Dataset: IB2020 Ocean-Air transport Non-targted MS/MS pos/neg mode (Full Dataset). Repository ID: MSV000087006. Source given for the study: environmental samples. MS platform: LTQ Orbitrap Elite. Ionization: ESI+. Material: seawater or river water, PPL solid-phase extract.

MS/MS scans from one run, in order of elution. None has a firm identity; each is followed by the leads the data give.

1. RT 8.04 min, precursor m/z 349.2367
257.2659(999)
349.2352(999) "C21H33O4+ precursor"
257.1889(922) "C18H25O+ (loss of C3H8O3)"
239.1786(450) "C18H23+"
256.2622(446)
215.1785(404) "C16H23+"
241.2718(392)
91.0537(380) "C7H7+"
229.1947(305) "C17H25+"
173.1321(284) "C13H17+"
331.1939(229)
92.0568(211)
240.2666(192)
159.1158(192) "C12H15+"
275.1988(155) "C18H27O2+ (loss of C3H6O2)"
133.0999(150) "C10H13+"
201.1256(130) "C14H17O+"
317.1352(129)
271.1664(120)
171.1146(116)
313.3274(116)
131.0848(115) "C10H11+"
213.1623(105) "C16H21+"
95.0846(104) "C7H11+"
145.1004(103) "C11H13+"
161.0953(103) "C11H13O+"
215.1404(98)
183.1157(95) "C14H15+"
ID: The ion is C21H33O4+. (p = 1.00)

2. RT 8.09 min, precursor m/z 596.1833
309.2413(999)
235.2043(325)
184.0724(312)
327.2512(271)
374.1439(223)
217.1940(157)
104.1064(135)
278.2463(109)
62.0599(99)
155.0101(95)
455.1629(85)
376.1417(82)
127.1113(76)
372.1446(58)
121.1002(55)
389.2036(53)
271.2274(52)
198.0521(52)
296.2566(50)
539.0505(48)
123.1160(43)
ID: By mass alone: 127.1113 C8H15O+, 121.1002 C9H13+, 104.1064 C5H14NO+, 62.0599 C2H8NO+.

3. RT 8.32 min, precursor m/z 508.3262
508.3244(999) "C28H46NO7+ precursor"
104.1063(764) "C5H14NO+"
132.1012(241) "C6H14NO2+"
ID: [M+H]+ of C28H45NO7; probably CCC=CCC=CCC=CCC=CCC=CCC(=O)OCC(O)COC(OCC[N+](C)(C)C)C(=O)[O-] or a near isomer. (p = 0.71).
Structure candidates for C28H45NO7 [M+H]+, most likely first: CCC=CCC=CCC=CCC=CCC=CCC(=O)OCC(O)COC(OCC[N+](C)(C)C)C(=O)[O-]: 0.71 | something else: 0.29

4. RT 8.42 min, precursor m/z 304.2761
304.2748(999) "C18H39ClN+ precursor"
268.2986(111) "C18H38N+ (loss of HCl)"
136.1113(58)
91.0535(7)
ID: C18H39ClN+; most likely C18H38ClN as [M+H]+. No structure assigned. (p = 0.72).
Structure candidates for C18H38ClN [M+H]+, most likely first: 12-chlorooctadecan-1-amine, CCCCCCC(Cl)CCCCCCCCCCCN: 0.07 | 3-chloro-N,N-dimethylhexadecan-1-amine, CCCCCCCCCCCCCC(Cl)CCN(C)C: 0.03 | something else: 0.90

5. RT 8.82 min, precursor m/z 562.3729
104.1064(999) "C5H14NO+"
562.3716(428) "C32H52NO7+ precursor"
132.1013(312) "C6H14NO2+"
105.1095(90)
178.1068(81) "C7H16NO4+"
ID: [M+H]+ of C32H51NO7; probably LDGCC 22:6, CCC=CCC=CCC=CCC=CCC=CCC=CCCC(=O)OCC(O)COC(OCC[N+](C)(C)C)C(=O)[O-] or a near isomer. (p = 0.80).
Structure candidates for C32H51NO7 [M+H]+, most likely first: LDGCC 22:6, CCC=CCC=CCC=CCC=CCC=CCC=CCCC(=O)OCC(O)COC(OCC[N+](C)(C)C)C(=O)[O-]: 0.80 | something else: 0.20

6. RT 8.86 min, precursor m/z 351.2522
259.2044(999) "C18H27O+ (loss of C3H8O3)"
351.2529(517) "C21H35O4+ precursor"
161.1317(413) "C12H17+"
241.1938(380) "C18H25+"
175.1472(212) "C13H19+"
147.1161(181) "C11H15+"
231.2093(163) "C17H27+"
135.1161(113) "C10H15+"
149.1316(103) "C11H17+"
163.1473(96) "C12H19+"
121.1004(94) "C9H13+"
133.1006(85) "C10H13+"
159.1161(82) "C12H15+"
171.1161(73) "C13H15+"
173.1318(70) "C13H17+"
119.0849(67) "C9H11+"
199.1474(67)
185.1315(62) "C14H17+"
277.2142(56) "C18H29O2+ (loss of C3H6O2)"
145.1002(52) "C11H13+"
217.1935(52) "C16H25+"
177.1265(52) "C12H17O+"
95.0836(50)
189.1270(45) "C13H17O+"
175.1108(42) "C12H15O+"
ID: Probably MG 18:4, C21H34O4, as [M+H]+. (p = 0.73)

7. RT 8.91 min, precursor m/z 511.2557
211.2048(999) "C14H27O+"
285.2412(804) "C17H33O3+"
191.0001(783) "C6H7O5S+"
111.0434(642) "C6H7O2+"
109.0278(634) "C6H5O2+"
127.0383(625) "C6H7O3+"
95.0849(503) "C7H11+"
109.1006(400) "C8H13+"
151.0052(367) "C4H7O4S+"
73.0279(322) "C3H5O2+"
132.9947(320) "C4H5O3S+"
85.0278(314) "C4H5O2+"
229.2151(273) "C14H29O2+"
85.1006(271) "C6H13+"
71.0850(268) "C5H11+"
123.1162(253) "C9H15+"
81.0693(240) "C6H9+"
111.1161(207) "C8H15+"
209.0106(206) "C6H9O6S+"
97.1006(195) "C7H13+"
99.0434(195) "C5H7O2+"
137.1319(169) "C10H17+"
57.0694(146) "C4H9+"
97.0279(127) "C5H5O2+"
172.9896(125) "C6H5O4S+"
83.0850(114) "C6H11+"
286.2445(113)
81.0329(112) "C5H5O+"
ID: Tentatively the lipid SQMG 14:0 (C23H44O11S, [M+H-H2O]+). (p = 0.51)

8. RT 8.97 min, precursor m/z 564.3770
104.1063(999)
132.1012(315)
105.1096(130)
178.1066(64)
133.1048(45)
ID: By mass alone: 132.1012 C6H14NO2+, 104.1063 C5H14NO+.

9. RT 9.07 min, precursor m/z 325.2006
237.1113(999) "C13H17O4+ (loss of C5H12O)"
209.1165(483) "C12H17O3+"
269.1374(153) "C14H21O5+ (loss of C4H8)"
238.1146(96)
210.1197(42)
ID: C18H29O5+; most likely C18H28O5 as [M+H]+. No structure assigned. (p = 0.82)

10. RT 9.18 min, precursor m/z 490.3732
490.3716(999) "C26H52NO7+ precursor"
104.1063(515) "C5H14NO+"
132.1013(157) "C6H14NO2+"
105.1095(28)
ID: [M+H]+ of C26H51NO7; probably LDGCC 16:0, CCCCCCCCCCCCCCCC(=O)OCC(O)COC(OCC[N+](C)(C)C)C(=O)[O-] or a near isomer. (p = 0.84).
Structure candidates for C26H51NO7 [M+H]+, most likely first: LDGCC 16:0, CCCCCCCCCCCCCCCC(=O)OCC(O)COC(OCC[N+](C)(C)C)C(=O)[O-]: 0.84 | something else: 0.16

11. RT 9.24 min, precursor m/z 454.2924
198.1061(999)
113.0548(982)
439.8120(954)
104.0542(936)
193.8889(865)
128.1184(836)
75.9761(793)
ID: The ion is C21H45NO7P+. This scan alone may not settle the call.

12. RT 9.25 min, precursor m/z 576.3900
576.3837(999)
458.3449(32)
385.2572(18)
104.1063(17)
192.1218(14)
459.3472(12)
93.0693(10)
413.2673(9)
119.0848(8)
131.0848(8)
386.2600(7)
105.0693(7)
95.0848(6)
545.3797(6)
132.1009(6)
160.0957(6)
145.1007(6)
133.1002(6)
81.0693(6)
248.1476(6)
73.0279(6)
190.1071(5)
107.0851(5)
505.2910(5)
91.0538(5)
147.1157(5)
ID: By mass alone: 160.0957 C7H14NO3+, 147.1157 C11H15+, 145.1007 C11H13+, 133.1002 C10H13+, 132.1009 C6H14NO2+, 131.0848 C10H11+, 119.0848 C9H11+, 107.0851 C8H11+, 105.0693 C8H9+, 104.1063 C5H14NO+, 95.0848 C7H11+, 93.0693 C7H9+, 91.0538 C7H7+, 81.0693 C6H9+, 73.0279 C3H5O2+. Ranked ion formulas (unconfirmed): C33H54NO7+, score 0.34.

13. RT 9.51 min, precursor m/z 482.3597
104.1063(999) "C5H14NO+"
184.0725(237) "C5H15NO4P+"
482.3583(212) "C24H53NO6P+ precursor"
86.0959(42) "C5H12N+"
ID: Probably LPC O-16:0, C24H52NO6P, as [M+H]+. (p = 0.84)

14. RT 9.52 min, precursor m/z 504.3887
504.3884(999) "C27H54NO7+ precursor"
313.2719(12) "C19H37O3+"
341.2670(12) "C20H37O4+"
468.3669(6) "C27H50NO5+ (loss of 2 H2O)"
ID: Best ion formula, uncertain: C27H54NO7+. (p = 0.90)

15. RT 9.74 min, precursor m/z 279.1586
149.0226(999) "C8H5O3+"
109.1004(61) "C8H13+"
247.1667(52)
251.1425(49)
95.0847(42) "C7H11+"
ID: C16H23O4+; most likely C16H22O4 as [M+H]+. No structure assigned. Class: Benzene and substituted derivatives. (p = 1.00).
Structure candidates for C16H22O4 [M+H]+, most likely first: Dibutyl phthalate, CCCCOC(=O)c1ccccc1C(=O)OCCCC: 0.16 | Diisobutyl phthalate, CC(C)COC(=O)c1ccccc1C(=O)OCC(C)C: 0.09 | Octyl hydrogen phthalate, CCCCCCCCOC(=O)c1ccccc1C(=O)O: 0.07 | MEHP, CCCCC(CC)COC(=O)c1ccccc1C(=O)O: 0.06 | Di-tert-butyl phthalate, CC(C)(C)OC(=O)c1ccccc1C(=O)OC(C)(C)C: 0.04 | something else: 0.58

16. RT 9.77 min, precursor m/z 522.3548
486.3772(999) "C27H52NO6+ (loss of HCl)"
522.3545(922) "C27H53ClNO6+ precursor"
487.3804(300)
160.0962(76) "C7H14NO3+"
331.2386(72) "C19H36ClO2+"
72.0803(52) "C4H10N+"
ID: Best ion formula, uncertain: C27H53ClNO6+. This scan alone may not settle the call. (p = 0.83)

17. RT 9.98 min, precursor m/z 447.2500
155.0095(999) "C3H8O5P+"
311.2564(764) "C19H35O3+"
136.9990(697) "C3H6O4P+"
447.2472(524) "C22H40O7P+ precursor"
193.0250(340) "C6H10O5P+"
237.2200(241) "C16H29O+"
211.0355(215) "C6H12O6P+"
97.1004(171) "C7H13+"
83.0848(171) "C6H11+"
312.2599(148)
98.9834(97) "H4O4P+"
69.0693(96) "C5H9+"
121.1004(91) "C9H13+"
135.1160(90) "C10H15+"
111.1161(69) "C8H15+"
95.0848(63) "C7H11+"
81.0692(56) "C6H9+"
293.2467(43) "C19H33O2+"
219.2097(42) "C16H27+"
ID: Best ion formula, uncertain: C22H40O7P+. Class: Glycerophospholipids. (p = 0.78)

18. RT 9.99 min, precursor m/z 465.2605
465.2605(999) "C22H42O8P+ precursor"
89.0591(211) "C4H9O2+"
133.0859(190) "C6H13O3+"
429.2592(156)
159.1170(135)
145.1006(128) "C11H13+"
447.2863(120)
95.0852(120) "C7H11+"
71.0854(119) "C5H11+"
147.1170(111) "C11H15+"
343.1869(107) "C14H32O7P+"
109.1011(98) "C8H13+"
173.0961(92)
157.1008(89) "C12H13+"
227.2016(86)
93.0697(84) "C7H9+"
123.1168(82) "C9H15+"
121.1010(80) "C9H13+"
109.0646(79) "C7H9O+"
290.1920(74)
112.9891(66)
84.9533(64)
421.3750(63)
82.9522(61)
456.0003(61)
114.9520(59)
149.0959(59) "C10H13O+"
221.1332(58)
ID: Best ion formula, uncertain: C22H42O8P+. This ion alone may not settle the call. (p = 0.73)

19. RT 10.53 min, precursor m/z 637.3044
581.2380(999) "C29H43O8P2+ (loss of C4H8)"
525.1765(770) "C25H35O8P2+"
393.0832(544) "C15H23O8P2+"
559.2330(379) "C30H41O6P2+ (loss of C3H10O2)"
337.0219(280) "C11H15O8P2+"
184.0724(271) "C9H12O4+•"
619.2440(152)
133.1008(142) "C10H13+"
469.1122(135)
587.2241(122)
147.1167(100) "C11H15+"
149.0954(90) "C10H13O+"
107.0852(88) "C8H11+"
123.1162(81) "C9H15+"
239.0462(74) "C11H12O4P+"
521.8630(60)
135.0798(59) "C9H11O+"
179.1068(57)
242.2392(55)
299.1617(53) "C19H23O3+"
205.1214(53) "C13H17O2+"
95.0854(50) "C7H11+"
304.0944(50)
299.9299(49)
95.9114(47)
177.8178(47)
302.2484(47)
166.9362(46)
ID: [M+H]+ of C33H50O8P2; best candidate, uncertain: CC(C)(C)c1ccc(OP2(=O)OCC3(CO2)COP(=O)(Oc2ccc(C(C)(C)C)cc2C(C)(C)C)OC3)c(C(C)(C)C)c1. This scan alone may not settle the call. (p = 0.60).
Structure candidates for C33H50O8P2 [M+H]+, most likely first: CC(C)(C)c1ccc(OP2(=O)OCC3(CO2)COP(=O)(Oc2ccc(C(C)(C)C)cc2C(C)(C)C)OC3)c(C(C)(C)C)c1: 0.60 | something else: 0.40
